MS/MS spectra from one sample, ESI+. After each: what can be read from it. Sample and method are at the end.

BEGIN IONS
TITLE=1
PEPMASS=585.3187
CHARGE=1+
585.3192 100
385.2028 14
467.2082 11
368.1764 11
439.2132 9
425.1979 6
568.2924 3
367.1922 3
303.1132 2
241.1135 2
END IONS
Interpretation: Mass differences fit NH3 to 568.2924. RT 2.7 min.

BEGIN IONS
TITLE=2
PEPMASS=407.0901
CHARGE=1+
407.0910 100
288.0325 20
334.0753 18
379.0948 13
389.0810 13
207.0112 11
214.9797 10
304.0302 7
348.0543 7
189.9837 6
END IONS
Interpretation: Mass differences fit H2O to 389.0810, CO to 379.0948. RT 4.0 min.

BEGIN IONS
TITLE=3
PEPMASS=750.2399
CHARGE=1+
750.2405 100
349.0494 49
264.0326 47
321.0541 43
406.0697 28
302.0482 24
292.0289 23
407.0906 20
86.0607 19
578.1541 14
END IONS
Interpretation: Tentative formulas, best first: C39H44NO10S2+ (score 0.46, explains 97%). RT 5.3 min.

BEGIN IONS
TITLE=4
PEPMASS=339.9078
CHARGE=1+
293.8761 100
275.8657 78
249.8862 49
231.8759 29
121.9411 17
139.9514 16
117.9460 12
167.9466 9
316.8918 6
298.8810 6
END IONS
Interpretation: Likely inorganic or metal-containing ion. Confidence 0.80. RT 8.4 min.

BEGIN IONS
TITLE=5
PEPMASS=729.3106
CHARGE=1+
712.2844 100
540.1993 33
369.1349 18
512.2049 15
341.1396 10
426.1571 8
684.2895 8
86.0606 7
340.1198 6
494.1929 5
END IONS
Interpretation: Mass differences fit NH3 to 712.2844. Tentative formulas, best first: C37H46N4NaO10+ (score 0.41, explains 97%); C37H44F3N4O8+ (score 0.11, explains 97%). RT 5.0 min.

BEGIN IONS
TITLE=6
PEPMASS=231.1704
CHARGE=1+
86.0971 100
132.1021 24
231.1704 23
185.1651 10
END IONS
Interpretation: Likely formula C11H22N2O3 ([M+H]+, ion C11H23N2O3+). Confidence 0.99. RT 5.8 min.
Candidates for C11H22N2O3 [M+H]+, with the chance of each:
CCCCNCC(=O)NC(C(=O)O)C(C)C (0.30)
Leucylvaline, CC(C)CC(N)C(=O)NC(C(=O)O)C(C)C (0.12)
H-Ile-Val-OH, CCC(C)C(N)C(=O)NC(C(=O)O)C(C)C (0.07)
Valylleucine, CC(C)CC(NC(=O)C(N)C(C)C)C(=O)O (0.04)
not listed (0.47)
Fragment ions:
231.1704 C11H23N2O3+ precursor
185.1651 C10H21N2O+ (loss of CH2O2)
132.1021 C6H14NO2+ (loss of C5H9NO)
86.0971 C5H12N+

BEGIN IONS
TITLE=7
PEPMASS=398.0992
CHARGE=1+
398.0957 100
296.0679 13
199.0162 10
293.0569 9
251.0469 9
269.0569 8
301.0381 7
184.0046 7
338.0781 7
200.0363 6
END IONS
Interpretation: Mass differences fit C2H4O2 to 338.0781, C5H7NO3 to 269.0569. RT 4.0 min.

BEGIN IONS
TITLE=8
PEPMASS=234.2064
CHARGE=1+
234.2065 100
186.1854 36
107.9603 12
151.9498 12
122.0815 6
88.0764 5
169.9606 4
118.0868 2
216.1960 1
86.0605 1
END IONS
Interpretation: Likely formula C12H27NO3 ([M+H]+, ion C12H28NO3+). Confidence 0.76. RT 7.5 min.
Candidates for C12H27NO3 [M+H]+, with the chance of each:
N,N-bis(2-hydroxyethyl)octan-1-amine oxide, CCCCCCCC[N+]([O-])(CCO)CCO (0.53)
CCCCC(CC)C[N+]([O-])(CCO)CCO (in silico) (0.04)
not listed (0.43)
Fragment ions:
234.2065 C12H28NO3+ precursor
186.1854 C11H24NO+ (loss of CH4O2)
122.0815 C4H12NO3+
118.0868 C5H12NO2+
88.0764 C4H10NO+

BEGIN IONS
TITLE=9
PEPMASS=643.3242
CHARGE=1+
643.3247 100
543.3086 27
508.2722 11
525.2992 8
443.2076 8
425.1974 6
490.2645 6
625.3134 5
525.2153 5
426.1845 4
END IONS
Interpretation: Mass differences fit H2O to 625.3134. Tentative formulas, best first: C38H44N4NaO4+ (score 0.12, explains 94%). RT 3.8 min.

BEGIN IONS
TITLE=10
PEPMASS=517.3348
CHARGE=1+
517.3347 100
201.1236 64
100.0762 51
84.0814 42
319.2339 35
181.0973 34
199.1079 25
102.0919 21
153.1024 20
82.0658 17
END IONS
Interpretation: [M+H]+ of C23H44N6O7; a weak lead is abloxime / IC202C, NCCCCCN(O)C(=O)CCC(=O)NCCCCCN(O)C(=O)CCC(=O)NCCCCC=NO or something close to it. Confidence 0.65. RT 5.4 min.
Candidates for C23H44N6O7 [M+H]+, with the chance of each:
abloxime / IC202C, NCCCCCN(O)C(=O)CCC(=O)NCCCCCN(O)C(=O)CCC(=O)NCCCCC=NO (0.21)
not listed (0.79)
Fragment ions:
517.3347 C23H45N6O7+ precursor
319.2339 C14H31N4O4+
201.1236 C9H17N2O3+
199.1079 C9H15N2O3+
181.0973 C9H13N2O2+
153.1024 C8H13N2O+
102.0919 C5H12NO+
100.0762 C5H10NO+
84.0814 C5H10N+
82.0658 C5H8N+

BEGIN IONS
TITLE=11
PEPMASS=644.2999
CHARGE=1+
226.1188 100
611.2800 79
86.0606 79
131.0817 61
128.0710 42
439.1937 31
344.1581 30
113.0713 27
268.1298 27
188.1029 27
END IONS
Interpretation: Unassigned. RT 4.9 min.

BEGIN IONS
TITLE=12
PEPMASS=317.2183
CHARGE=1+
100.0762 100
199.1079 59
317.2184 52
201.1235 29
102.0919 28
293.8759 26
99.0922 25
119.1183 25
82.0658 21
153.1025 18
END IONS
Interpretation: Likely formula C14H28N4O4 ([M+H]+, ion C14H29N4O4+). Confidence 0.85. RT 2.8 min.
Candidates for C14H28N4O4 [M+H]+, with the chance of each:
NCCCCCN(O)C(=O)CCC(=O)NCCCCC=NO (in silico) (0.22)
not listed (0.78)
Fragment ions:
317.2184 C14H29N4O4+ precursor
201.1235 C9H17N2O3+
199.1079 C9H15N2O3+
153.1025 C8H13N2O+
119.1183 C5H15N2O+
102.0919 C5H12NO+
100.0762 C5H10NO+
99.0922 C5H11N2+
82.0658 C5H8N+

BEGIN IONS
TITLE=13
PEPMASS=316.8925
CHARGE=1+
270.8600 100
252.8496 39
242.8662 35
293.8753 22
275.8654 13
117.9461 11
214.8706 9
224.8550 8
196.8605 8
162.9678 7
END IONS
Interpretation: Likely inorganic or metal-containing ion. Confidence 0.80. RT 9.7 min.

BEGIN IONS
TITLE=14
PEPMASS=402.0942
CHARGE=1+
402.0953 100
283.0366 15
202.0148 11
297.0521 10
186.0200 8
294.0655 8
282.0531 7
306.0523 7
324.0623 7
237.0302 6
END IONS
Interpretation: Tentative formulas, best first: C13H21N3NaO8S+ (score 0.29, explains 96%). RT 4.1 min.

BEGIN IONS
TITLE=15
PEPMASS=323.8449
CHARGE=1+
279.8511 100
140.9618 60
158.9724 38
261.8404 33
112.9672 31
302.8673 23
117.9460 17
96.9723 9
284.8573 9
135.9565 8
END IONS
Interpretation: Likely inorganic or metal-containing ion. Confidence 0.65. RT 14.2 min.

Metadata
Instrument: Q Exactive
This injection: material: siderophore standard mixture; dose: 100; run type: standard; treatment: mixed metals added (Zn, Fe, Cu, Co, Ni, Mn); setting: pH 2
Title: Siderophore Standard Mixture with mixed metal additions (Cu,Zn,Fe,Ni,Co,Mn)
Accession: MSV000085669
